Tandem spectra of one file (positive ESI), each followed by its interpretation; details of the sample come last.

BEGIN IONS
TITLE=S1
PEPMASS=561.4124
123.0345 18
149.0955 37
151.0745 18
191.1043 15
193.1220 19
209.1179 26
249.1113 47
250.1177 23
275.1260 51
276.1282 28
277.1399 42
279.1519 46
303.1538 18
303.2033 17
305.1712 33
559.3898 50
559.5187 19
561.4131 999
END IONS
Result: Ion formula probably C32H58NaO6+. This ion alone may not settle the call. Observed at 8.9 min.

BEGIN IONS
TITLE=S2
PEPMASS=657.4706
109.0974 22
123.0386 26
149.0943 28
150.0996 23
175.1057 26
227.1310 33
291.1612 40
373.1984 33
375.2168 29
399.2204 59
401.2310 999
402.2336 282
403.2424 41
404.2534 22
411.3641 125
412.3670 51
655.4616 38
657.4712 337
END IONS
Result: Ion C38H66NaO7+, likely [M+Na]+ of C38H66O7; structure open. A better scan would help confirm this. Estimated probability 0.88. Observed at 8.9 min.
Assigned peaks: 401.2310 C22H34NaO5+ | 411.3641 C29H47O+ | 657.4712 C38H66NaO7+ precursor

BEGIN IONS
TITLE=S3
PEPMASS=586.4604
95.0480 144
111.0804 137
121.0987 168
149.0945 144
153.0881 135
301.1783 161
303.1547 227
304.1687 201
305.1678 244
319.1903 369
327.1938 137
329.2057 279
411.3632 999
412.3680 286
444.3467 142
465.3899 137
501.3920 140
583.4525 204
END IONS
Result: Ion formula probably C40H60NO2+. A better scan would help confirm this. Observed at 8.9 min.

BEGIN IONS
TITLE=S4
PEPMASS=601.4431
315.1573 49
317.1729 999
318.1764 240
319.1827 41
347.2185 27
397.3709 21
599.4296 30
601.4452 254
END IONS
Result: Ion formula probably C37H61O6+. A better scan would help confirm this. Estimated probability 0.73. Observed at 9.0 min.
Assigned peaks: 315.1573 C19H23O4+ | 317.1729 C19H25O4+ | 601.4452 C37H61O6+ precursor

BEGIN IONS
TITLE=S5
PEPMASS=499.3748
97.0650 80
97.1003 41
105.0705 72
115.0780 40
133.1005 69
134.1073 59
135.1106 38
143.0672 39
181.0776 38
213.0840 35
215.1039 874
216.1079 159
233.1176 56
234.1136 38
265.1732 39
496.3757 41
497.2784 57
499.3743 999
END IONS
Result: Ion formula probably C27H51N2O6+. Estimated probability 0.66. Observed at 9.0 min.
Assigned peaks: 97.0650 C6H9O+ | 97.1003 C7H13+ | 105.0705 C8H9+ | 133.1005 C10H13+ | 215.1039 C9H15N2O4+ | 233.1176 C14H17O3+ | 234.1136 C13H16NO3+ | 499.3743 C27H51N2O6+ precursor

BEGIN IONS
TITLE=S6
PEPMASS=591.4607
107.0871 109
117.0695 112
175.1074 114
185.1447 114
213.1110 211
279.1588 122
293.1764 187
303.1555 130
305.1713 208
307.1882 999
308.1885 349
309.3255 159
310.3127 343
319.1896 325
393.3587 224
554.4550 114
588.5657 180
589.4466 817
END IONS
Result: Fragments with one fitting formula: 117.0695 C9H9+. Observed at 8.9 min.

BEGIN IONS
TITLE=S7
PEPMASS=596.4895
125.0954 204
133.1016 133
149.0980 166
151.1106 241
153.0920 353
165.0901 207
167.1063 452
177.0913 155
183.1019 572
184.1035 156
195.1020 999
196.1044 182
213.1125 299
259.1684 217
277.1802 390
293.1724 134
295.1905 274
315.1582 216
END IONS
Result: Ion C35H66NO6+, likely [M+NH4]+ of C35H62O6; structure open. Estimated probability 0.81. Observed at 9.0 min.
Assigned peaks: 125.0954 C8H13O+ | 133.1016 C10H13+ | 153.0920 C9H13O2+ | 165.0901 C10H13O2+ | 167.1063 C10H15O2+ | 177.0913 C11H13O2+ | 183.1019 C10H15O3+ | 195.1020 C11H15O3+ | 213.1125 C11H17O4+ | 259.1684 C17H23O2+ | 277.1802 C17H25O3+ | 295.1905 C17H27O4+

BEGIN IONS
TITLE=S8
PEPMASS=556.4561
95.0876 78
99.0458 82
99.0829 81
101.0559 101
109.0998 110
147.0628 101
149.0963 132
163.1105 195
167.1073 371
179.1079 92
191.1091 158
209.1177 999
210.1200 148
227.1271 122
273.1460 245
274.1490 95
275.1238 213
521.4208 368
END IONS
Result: Ion C32H62NO6+, likely [M+NH4]+ of C32H58O6; structure open. A better scan would help confirm this. Estimated probability 0.72. Observed at 8.9 min.
Assigned peaks: 149.0963 C10H13O+ | 167.1073 C10H15O2+ | 179.1079 C11H15O2+ | 209.1177 C12H17O3+ | 227.1271 C12H19O4+ | 521.4208 C32H57O5+ (loss of H2O + NH3)

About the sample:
Organism or sample type: Homo sapiens
Acquired on: maXis
Preparation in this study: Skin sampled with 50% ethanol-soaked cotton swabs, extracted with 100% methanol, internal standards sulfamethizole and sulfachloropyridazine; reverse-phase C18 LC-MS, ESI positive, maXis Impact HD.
Run details: material: face skin swab; clinical group: transplant recipients, chronic illness; method: reverse phase C18, ESI positive, maXis Impact HD; time: lab visit; treatment: immunosuppressant therapy after organ transplant; extract: methanol 100%; side: Right
Study: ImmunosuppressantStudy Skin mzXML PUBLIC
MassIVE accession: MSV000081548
